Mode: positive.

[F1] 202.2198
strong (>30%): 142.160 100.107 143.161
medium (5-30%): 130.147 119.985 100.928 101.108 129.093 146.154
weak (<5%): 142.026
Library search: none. No confident formula. RT 597 s.

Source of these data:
Sample origin: Homo sapiens
MS platform: micrOTOF-Q II
Study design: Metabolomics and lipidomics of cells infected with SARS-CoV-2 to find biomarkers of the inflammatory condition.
Sample: method: HPLC-MS, micrOTOF-Q II
Dataset: Study on the metabolomics and lipidomics approach of cells infected by SARS-CoV-2 virus (Brazil)
MassIVE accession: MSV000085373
